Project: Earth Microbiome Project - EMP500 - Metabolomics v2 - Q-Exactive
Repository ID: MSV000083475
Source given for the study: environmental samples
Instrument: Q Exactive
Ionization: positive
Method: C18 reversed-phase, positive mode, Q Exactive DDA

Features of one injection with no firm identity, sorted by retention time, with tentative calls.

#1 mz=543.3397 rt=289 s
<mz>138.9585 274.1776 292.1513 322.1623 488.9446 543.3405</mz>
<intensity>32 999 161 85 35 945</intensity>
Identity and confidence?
Tentative composition C24H52N2O9P+. This ion alone may not settle the call. Confidence 0.69.

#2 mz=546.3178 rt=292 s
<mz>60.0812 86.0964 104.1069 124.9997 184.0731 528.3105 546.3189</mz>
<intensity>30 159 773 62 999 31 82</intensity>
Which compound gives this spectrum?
Tentative formulas, best first: C27H49NO8P+ (score 0.76, explains 62%). The first would be C27H48NO8P as [M+H]+. Assuming C27H49NO8P+: main product ions: 184.0731 C5H15NO4P+, 124.9997 C2H6O4P+, 104.1069 C5H14NO+, 86.0964 C5H12N+.

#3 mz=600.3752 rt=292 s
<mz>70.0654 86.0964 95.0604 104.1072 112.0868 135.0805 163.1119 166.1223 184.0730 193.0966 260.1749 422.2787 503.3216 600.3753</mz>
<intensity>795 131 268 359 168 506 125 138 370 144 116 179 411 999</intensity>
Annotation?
Tentative formulas, best first: C32H50N5O6+ (score 0.16, explains 93%). By mass alone: 166.1223 C10H16NO+, 163.1119 C11H15O+, 135.0805 C9H11O+, 112.0868 C5H10N3+, 104.1072 C5H14NO+, 95.0604 C5H7N2+, 86.0964 C5H12N+, 70.0654 C4H8N+. Possible markers: 104.1072 (choline), 70.0654 (proline immonium).
